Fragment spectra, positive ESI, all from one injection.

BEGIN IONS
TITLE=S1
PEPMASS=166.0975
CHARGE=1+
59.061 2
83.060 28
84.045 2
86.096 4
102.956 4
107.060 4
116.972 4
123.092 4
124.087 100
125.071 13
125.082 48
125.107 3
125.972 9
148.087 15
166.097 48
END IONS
Likely formula C8H11N3O ([M+H]+, ion C8H12N3O+). Estimated probability 0.88. tR 11.1 min.
Chance of each structure for C8H11N3O [M+H]+: N-(2,5-dimethylpyrimidin-4-yl)acetamide, CC(=O)Nc1nc(C)ncc1C (in silico): 0.09; CC(=O)Nc1cnc(C)nc1C (in silico): 0.04; CC(=O)Nc1nc(C)cnc1C (in silico): 0.04; something else: 0.83

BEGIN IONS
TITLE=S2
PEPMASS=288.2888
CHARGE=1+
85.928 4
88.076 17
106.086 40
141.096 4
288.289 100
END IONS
Composition C17H38NO2+; not identified further. Estimated probability 1.00. tR 11.0 min.
Chance of each structure for C17H34O2 [M+NH4]+: Methyl hexadecanoate, CCCCCCCCCCCCCCCC(=O)OC: 0.30; FA 17:0, CCCCCCCCCCCCCCCCC(=O)O: 0.16; something else: 0.54

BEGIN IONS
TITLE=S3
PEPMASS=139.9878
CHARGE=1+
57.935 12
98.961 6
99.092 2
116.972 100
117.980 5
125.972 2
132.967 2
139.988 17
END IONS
Likely inorganic or metal-containing ion. Estimated probability 0.80. tR 11.1 min.

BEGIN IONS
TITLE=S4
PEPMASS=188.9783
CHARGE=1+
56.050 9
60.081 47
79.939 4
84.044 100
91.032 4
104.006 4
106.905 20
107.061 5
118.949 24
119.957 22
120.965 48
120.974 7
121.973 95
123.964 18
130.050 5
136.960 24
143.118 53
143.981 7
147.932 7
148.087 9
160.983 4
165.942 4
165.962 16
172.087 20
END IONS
Likely inorganic or metal-containing ion. Estimated probability 0.80. tR 11.2 min.

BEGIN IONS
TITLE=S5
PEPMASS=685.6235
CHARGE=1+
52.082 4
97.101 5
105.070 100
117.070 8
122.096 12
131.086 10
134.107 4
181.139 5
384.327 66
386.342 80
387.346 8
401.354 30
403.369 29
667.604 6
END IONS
Likely formula C44H80N2O3 ([M+H]+, ion C44H81N2O3+). Estimated probability 0.83. tR 11.2 min.
Chance of each structure for C44H80N2O3 [M+H]+: CCCCCCCCCCCCCCCCCC(=O)NCc1cccc(CNC(=O)CCCCCCCCCCC(O)CCCCCC)c1: 0.30; something else: 0.70

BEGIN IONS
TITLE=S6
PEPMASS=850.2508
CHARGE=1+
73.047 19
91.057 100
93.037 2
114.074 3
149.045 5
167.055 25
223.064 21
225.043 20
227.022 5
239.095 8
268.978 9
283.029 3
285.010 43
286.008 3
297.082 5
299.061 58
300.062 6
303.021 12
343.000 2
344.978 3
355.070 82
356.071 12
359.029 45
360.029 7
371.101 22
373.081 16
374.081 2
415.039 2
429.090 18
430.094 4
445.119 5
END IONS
Likely siloxane background ion. Estimated probability 0.95. tR 11.1 min.

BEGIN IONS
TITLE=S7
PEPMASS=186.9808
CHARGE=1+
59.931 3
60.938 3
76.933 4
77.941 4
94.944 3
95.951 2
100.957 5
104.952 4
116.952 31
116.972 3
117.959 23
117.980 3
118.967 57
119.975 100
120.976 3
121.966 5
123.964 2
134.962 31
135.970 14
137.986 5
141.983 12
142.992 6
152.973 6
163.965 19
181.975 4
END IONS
Likely inorganic or metal-containing ion. Estimated probability 0.80. tR 11.0 min.

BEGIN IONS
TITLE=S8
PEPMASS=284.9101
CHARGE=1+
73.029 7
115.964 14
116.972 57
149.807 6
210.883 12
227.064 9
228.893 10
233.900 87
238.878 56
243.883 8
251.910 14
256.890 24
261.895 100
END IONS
Likely inorganic or metal-containing ion. Estimated probability 0.80. tR 11.0 min.

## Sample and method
MS platform: Q Exactive
Preparation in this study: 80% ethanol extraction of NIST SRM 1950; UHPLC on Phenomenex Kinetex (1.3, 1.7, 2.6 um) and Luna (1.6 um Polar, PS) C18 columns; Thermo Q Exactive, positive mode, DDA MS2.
Method: Luna 1.6 um C18 PS
Run type: pooled QC
Title: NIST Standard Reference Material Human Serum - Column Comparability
